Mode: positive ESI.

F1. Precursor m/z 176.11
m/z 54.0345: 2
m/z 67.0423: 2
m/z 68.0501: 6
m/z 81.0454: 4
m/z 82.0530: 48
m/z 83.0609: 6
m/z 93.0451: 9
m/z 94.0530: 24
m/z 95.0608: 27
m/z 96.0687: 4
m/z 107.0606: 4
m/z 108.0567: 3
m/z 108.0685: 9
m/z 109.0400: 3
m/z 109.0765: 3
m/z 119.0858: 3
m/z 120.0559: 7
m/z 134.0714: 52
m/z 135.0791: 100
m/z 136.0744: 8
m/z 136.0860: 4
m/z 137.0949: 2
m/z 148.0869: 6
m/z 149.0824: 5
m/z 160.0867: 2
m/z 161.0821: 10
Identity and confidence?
Not annotated. tR 582 s.

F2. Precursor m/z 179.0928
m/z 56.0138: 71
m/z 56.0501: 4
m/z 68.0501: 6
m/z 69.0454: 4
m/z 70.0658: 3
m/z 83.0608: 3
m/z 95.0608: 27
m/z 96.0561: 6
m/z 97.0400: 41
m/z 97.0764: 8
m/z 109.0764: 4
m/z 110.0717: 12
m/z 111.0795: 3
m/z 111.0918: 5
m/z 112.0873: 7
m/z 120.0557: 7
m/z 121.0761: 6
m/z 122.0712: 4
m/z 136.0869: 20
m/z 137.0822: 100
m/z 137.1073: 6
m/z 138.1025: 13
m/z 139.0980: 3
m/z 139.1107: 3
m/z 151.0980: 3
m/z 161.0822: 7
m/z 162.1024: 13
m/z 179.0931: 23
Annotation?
By mass alone: 161.0822 C8H9N4+, 137.0822 C6H9N4+, 136.0869 C7H10N3+, 121.0761 C7H9N2+, 120.0557 C6H6N3+, 112.0873 C5H10N3+, 110.0717 C5H8N3+, 97.0764 C5H9N2+, 97.0400 C4H5N2O+, 96.0561 C4H6N3+, 95.0608 C5H7N2+, 68.0501 C4H6N+. tR 586 s.

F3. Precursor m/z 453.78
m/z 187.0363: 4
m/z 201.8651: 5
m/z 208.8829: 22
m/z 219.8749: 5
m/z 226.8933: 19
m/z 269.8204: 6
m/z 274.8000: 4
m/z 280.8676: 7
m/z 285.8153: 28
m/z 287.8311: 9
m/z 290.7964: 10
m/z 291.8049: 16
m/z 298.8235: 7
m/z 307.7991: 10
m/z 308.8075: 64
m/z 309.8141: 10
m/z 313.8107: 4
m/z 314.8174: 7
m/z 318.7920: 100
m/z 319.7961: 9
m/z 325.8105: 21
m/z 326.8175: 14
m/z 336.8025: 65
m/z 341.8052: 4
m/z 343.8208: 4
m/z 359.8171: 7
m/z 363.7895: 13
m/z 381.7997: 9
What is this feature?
Likely inorganic or metal-containing ion. tR 585 s.

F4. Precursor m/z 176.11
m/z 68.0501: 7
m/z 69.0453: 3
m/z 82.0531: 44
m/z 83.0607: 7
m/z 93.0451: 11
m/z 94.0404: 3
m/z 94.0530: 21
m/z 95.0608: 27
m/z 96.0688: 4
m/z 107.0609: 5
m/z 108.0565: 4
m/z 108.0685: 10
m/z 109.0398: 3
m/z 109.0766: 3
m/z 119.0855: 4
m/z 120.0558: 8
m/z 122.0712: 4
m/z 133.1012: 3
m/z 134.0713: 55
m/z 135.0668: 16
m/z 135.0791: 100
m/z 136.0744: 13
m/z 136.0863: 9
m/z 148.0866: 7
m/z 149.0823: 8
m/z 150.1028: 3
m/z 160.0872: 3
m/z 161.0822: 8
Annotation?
No confident match or formula. tR 585 s.

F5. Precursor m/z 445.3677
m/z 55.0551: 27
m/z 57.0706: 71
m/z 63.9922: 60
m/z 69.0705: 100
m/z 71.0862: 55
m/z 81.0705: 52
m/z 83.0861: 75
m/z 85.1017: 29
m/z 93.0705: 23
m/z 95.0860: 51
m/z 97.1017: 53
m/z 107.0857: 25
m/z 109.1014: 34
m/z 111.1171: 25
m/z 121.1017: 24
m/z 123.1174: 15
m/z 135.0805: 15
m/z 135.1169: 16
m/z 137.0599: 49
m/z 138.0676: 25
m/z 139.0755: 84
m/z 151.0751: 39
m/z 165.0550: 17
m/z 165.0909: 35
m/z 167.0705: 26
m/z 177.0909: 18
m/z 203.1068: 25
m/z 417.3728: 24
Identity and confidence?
By mass alone: 167.0705 C9H11O3+, 139.0755 C8H11O2+, 137.0599 C8H9O2+, 135.1169 C10H15+, 135.0805 C9H11O+, 123.1174 C9H15+, 121.1017 C9H13+, 111.1171 C8H15+, 109.1014 C8H13+, 107.0857 C8H11+, 97.1017 C7H13+, 95.0860 C7H11+, 93.0705 C7H9+, 85.1017 C6H13+, 83.0861 C6H11+, 81.0705 C6H9+. tR 585 s.

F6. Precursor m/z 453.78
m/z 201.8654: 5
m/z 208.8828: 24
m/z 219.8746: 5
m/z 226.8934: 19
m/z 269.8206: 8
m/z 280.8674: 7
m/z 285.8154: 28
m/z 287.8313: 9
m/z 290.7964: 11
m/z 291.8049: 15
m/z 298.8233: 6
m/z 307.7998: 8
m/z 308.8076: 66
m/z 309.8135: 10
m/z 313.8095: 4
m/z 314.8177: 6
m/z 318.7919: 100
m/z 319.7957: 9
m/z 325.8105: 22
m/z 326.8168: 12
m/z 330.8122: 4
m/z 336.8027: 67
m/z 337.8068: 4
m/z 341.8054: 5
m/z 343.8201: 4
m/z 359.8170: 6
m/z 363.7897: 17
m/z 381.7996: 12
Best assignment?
Likely inorganic or metal-containing ion. tR 581 s.

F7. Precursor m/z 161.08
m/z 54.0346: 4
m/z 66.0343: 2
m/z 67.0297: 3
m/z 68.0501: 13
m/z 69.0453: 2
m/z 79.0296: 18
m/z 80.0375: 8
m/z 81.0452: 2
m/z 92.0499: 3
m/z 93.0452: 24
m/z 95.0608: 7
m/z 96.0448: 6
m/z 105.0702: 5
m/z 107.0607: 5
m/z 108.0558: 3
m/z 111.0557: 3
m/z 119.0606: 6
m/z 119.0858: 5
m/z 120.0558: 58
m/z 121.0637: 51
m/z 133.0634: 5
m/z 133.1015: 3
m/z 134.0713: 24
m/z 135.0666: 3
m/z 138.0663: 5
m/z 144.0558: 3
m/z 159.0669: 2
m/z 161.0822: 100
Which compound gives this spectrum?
By mass alone: 107.0607 C6H7N2+, 96.0448 C5H6NO+, 95.0608 C5H7N2+, 93.0452 C5H5N2+, 79.0296 C4H3N2+. tR 584 s.

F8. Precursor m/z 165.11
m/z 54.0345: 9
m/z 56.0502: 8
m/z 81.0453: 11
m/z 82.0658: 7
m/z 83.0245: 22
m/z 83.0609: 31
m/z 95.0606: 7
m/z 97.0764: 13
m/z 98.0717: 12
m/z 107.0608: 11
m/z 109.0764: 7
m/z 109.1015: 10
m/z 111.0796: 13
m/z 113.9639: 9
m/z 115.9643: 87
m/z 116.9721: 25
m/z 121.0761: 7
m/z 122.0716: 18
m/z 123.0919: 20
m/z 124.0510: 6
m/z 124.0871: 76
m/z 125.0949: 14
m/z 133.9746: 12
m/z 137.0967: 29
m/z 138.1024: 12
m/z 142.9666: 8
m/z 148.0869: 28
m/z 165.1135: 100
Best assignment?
By mass alone: 98.0717 C4H8N3+, 97.0764 C5H9N2+, 83.0609 C4H7N2+. tR 582 s.

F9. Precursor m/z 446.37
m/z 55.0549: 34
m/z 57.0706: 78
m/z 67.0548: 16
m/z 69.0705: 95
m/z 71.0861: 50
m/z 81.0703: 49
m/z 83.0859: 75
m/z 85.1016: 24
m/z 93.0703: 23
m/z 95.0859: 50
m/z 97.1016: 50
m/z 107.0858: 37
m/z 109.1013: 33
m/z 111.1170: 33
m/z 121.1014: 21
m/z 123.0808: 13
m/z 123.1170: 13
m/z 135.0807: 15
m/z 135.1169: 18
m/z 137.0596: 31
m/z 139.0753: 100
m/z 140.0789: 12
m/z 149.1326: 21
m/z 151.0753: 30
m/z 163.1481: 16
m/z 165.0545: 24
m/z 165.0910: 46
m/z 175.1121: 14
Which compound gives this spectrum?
By mass alone: 163.1481 C12H19+, 149.1326 C11H17+, 135.1169 C10H15+, 135.0807 C9H11O+, 123.1170 C9H15+, 123.0808 C8H11O+, 121.1014 C9H13+, 111.1170 C8H15+, 109.1013 C8H13+, 107.0858 C8H11+, 97.1016 C7H13+, 95.0859 C7H11+, 93.0703 C7H9+, 85.1016 C6H13+, 83.0859 C6H11+, 81.0703 C6H9+, 71.0861 C5H11+, 69.0705 C5H9+, 67.0548 C5H7+. tR 583 s.

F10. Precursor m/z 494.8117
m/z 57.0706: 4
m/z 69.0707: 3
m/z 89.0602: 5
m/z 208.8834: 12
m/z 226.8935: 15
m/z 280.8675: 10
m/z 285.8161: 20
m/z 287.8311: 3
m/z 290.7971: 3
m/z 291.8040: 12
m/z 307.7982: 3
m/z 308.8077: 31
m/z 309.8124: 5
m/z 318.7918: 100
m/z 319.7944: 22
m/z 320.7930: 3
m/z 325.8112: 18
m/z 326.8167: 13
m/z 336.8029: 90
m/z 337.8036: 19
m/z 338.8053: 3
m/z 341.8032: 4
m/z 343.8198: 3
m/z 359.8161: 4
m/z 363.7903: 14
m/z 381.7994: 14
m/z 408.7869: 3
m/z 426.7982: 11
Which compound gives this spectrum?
Likely inorganic or metal-containing ion. tR 582 s.

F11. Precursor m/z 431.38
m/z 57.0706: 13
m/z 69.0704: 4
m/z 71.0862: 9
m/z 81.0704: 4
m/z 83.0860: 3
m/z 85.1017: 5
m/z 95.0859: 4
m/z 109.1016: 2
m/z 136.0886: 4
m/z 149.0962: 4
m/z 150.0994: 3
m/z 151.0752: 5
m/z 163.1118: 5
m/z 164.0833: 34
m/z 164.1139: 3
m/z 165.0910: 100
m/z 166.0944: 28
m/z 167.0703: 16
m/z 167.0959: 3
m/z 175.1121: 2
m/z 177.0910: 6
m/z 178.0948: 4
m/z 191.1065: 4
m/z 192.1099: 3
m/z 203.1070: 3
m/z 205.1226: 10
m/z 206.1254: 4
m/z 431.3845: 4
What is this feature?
By mass alone: 163.1118 C11H15O+, 85.1017 C6H13+. tR 586 s.

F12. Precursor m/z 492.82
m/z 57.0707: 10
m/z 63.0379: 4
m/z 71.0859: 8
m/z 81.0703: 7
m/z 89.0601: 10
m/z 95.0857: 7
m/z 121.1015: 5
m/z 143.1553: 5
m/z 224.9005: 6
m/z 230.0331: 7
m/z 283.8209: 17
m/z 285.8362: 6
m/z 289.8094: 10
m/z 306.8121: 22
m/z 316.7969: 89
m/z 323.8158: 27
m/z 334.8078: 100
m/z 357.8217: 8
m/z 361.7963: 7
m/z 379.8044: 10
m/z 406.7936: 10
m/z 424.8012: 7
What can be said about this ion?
Likely inorganic or metal-containing ion. tR 582 s.

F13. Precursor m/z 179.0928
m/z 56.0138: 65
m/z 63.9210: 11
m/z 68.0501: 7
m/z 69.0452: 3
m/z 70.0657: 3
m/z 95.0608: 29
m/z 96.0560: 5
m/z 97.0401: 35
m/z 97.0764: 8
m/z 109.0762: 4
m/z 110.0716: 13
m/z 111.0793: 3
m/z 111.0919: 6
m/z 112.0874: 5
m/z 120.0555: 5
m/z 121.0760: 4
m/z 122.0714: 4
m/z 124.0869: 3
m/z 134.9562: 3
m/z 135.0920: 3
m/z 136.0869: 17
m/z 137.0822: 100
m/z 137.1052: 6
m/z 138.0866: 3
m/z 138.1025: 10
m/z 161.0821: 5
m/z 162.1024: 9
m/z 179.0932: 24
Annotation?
By mass alone: 161.0821 C8H9N4+, 137.0822 C6H9N4+, 136.0869 C7H10N3+, 112.0874 C5H10N3+, 111.0919 C6H11N2+, 110.0716 C5H8N3+, 97.0764 C5H9N2+, 97.0401 C4H5N2O+, 96.0560 C4H6N3+, 95.0608 C5H7N2+. tR 582 s.

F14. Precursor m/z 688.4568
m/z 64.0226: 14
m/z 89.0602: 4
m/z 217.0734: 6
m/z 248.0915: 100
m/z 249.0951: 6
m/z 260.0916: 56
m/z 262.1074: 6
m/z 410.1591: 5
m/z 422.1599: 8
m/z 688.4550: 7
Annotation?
No confident match or formula. tR 583 s.

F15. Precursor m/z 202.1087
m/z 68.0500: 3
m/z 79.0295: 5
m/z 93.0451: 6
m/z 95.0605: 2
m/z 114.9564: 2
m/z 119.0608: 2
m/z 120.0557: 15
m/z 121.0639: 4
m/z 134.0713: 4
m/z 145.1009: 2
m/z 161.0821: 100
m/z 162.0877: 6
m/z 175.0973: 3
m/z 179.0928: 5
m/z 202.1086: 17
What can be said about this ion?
By mass alone: 161.0821 C8H9N4+, 120.0557 C6H6N3+, 93.0451 C5H5N2+, 79.0295 C4H3N2+. tR 583 s.

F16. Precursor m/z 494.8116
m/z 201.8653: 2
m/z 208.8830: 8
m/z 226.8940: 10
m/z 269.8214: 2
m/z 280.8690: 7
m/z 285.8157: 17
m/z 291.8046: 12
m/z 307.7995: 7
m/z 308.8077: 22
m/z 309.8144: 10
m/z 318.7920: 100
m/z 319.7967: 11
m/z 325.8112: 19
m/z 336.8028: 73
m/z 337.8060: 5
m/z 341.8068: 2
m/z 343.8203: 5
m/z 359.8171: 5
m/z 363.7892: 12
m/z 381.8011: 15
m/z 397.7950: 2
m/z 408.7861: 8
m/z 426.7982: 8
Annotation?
Likely inorganic or metal-containing ion. tR 584 s.

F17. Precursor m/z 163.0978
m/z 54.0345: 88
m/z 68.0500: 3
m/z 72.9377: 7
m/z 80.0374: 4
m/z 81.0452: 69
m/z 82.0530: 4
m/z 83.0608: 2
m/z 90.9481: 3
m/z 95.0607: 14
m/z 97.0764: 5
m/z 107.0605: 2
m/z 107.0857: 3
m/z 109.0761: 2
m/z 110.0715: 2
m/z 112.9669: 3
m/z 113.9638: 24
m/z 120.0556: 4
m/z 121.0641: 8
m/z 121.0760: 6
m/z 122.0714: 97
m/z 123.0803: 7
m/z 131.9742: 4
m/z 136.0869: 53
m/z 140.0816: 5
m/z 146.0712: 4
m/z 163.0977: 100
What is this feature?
By mass alone: 136.0869 C7H10N3+, 123.0803 C8H11O+, 122.0714 C6H8N3+, 121.0760 C7H9N2+, 97.0764 C5H9N2+, 95.0607 C5H7N2+, 81.0452 C4H5N2+. tR 583 s.

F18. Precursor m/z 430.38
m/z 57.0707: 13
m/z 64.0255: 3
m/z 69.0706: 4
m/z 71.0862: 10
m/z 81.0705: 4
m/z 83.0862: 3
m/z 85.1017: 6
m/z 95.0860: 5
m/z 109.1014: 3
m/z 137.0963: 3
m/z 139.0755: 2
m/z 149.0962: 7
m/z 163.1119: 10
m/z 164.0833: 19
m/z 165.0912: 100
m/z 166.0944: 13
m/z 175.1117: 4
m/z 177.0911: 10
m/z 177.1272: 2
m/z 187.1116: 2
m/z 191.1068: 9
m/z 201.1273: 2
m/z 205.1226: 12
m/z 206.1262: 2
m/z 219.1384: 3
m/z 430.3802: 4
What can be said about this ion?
By mass alone: 163.1119 C11H15O+, 149.0962 C10H13O+, 85.1017 C6H13+. tR 585 s.

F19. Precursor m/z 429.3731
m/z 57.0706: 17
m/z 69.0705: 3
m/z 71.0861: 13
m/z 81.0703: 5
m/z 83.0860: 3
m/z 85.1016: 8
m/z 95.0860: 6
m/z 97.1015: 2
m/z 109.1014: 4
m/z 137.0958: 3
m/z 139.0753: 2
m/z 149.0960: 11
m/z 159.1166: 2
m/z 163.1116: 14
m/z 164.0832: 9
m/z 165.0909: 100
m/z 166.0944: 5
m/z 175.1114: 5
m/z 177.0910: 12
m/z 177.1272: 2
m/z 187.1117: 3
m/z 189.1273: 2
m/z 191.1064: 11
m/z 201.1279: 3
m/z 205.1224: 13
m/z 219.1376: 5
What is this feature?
By mass alone: 163.1116 C11H15O+, 149.0960 C10H13O+, 95.0860 C7H11+, 85.1016 C6H13+, 81.0703 C6H9+, 71.0861 C5H11+. tR 583 s.

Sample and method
Source: Euphorbiaceae
Acquired on: Q-Exactive Plus
Preparation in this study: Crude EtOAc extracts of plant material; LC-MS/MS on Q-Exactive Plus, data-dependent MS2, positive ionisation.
Method: Q-Exactive Plus, ddMS2, positive mode
Material: plant crude extract
Setting: New Caledonia
Extract: ethyl acetate
Study: New Caledonian Euphorbiaceae part2
